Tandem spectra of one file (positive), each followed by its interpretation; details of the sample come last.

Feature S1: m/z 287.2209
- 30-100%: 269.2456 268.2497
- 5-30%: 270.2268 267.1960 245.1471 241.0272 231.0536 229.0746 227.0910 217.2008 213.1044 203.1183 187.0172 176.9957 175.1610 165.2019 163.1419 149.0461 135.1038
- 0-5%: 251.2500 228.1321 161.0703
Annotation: Best ion formula, uncertain: C16H31O4+. This scan alone may not settle the call. Some main peaks are unassigned, so the spectrum may be mixed. Retention 1078 s.

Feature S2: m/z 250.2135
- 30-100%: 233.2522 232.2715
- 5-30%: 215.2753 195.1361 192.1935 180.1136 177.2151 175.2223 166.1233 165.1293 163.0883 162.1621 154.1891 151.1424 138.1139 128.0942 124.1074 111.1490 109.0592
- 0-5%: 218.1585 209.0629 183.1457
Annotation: Best ion formula, uncertain: C14H29NNaO+. Another ion of the same compound would help confirm this. Some main peaks are unassigned, so the spectrum may be mixed. Retention 1065 s.

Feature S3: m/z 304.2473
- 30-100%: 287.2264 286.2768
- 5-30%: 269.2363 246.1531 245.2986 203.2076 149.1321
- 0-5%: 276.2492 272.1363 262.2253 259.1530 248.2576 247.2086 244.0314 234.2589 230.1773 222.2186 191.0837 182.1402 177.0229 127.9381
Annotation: Best ion formula, uncertain: C16H34NO4+. Some main peaks are unassigned, so the spectrum may be mixed. Retention 1074 s.

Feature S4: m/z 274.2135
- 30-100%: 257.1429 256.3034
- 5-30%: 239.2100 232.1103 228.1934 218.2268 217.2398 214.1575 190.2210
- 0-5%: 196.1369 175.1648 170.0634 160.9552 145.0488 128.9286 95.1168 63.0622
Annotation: The ion is C16H29NNaO+. Another ion of the same compound would help confirm this. Some main peaks are unassigned, so the spectrum may be mixed. Retention 1064 s.

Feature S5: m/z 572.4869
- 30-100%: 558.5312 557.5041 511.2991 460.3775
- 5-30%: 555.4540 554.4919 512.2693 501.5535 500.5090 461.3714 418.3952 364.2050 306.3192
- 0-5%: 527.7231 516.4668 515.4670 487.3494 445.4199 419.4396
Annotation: Best ion formula, uncertain: C33H66NO6+. This scan alone may not settle the call. Some main peaks are unassigned, so the spectrum may be mixed. Retention 1076 s.

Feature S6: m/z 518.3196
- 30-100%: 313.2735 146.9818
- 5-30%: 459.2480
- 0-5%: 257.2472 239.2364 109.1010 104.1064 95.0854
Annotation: A weak lead: LPC 16:0, C24H50NO7P, [M+Na]+. Retention 1059 s.
Annotated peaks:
  146.9818 C2H5NaO4P+
  257.2472 C16H33O2+
  313.2735 C19H37O3+
  459.2480 C21H41NaO7P+ (loss of C3H9N)

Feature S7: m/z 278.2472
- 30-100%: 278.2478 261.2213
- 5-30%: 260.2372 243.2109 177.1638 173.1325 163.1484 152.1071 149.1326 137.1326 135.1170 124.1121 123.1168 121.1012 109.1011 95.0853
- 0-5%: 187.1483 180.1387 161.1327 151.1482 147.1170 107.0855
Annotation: A weak lead: FA 18:3 amide, C18H31NO, [M+H]+. Retention 1071 s.
Annotated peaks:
  95.0853 C7H11+
  107.0855 C8H11+
  109.1011 C8H13+
  121.1012 C9H13+
  123.1168 C9H15+
  124.1121 C8H14N+
  135.1170 C10H15+
  137.1326 C10H17+
  147.1170 C11H15+
  149.1326 C11H17+
  151.1482 C11H19+
  152.1071 C9H14NO+
  161.1327 C12H17+
  163.1484 C12H19+
  177.1638 C13H21+
  180.1387 C11H18NO+ (loss of C7H14)
  243.2109 C18H27+ (loss of H2O + NH3)
  260.2372 C18H30N+ (loss of H2O)
  261.2213 C18H29O+ (loss of NH3)
  278.2478 C18H32NO+ (precursor)

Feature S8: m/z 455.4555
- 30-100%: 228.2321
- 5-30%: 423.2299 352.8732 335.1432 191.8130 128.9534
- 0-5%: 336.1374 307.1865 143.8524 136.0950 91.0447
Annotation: Best ion formula, uncertain: C28H59N2O2+. This scan alone may not settle the call. Retention 1068 s.
Annotated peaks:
  228.2321 C14H30NO+

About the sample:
Sample origin: Homo sapiens
Mass spectrometer: LTQ Orbitrap Velos
Study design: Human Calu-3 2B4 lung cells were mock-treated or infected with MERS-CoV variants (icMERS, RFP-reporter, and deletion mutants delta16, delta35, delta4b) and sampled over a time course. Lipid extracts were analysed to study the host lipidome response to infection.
Sample: time: 3 hours; method: lipidomics, positive mode; treatment: MERS-CoV delta4b mutant infection; material: Calu-3 2B4 cells
Dataset: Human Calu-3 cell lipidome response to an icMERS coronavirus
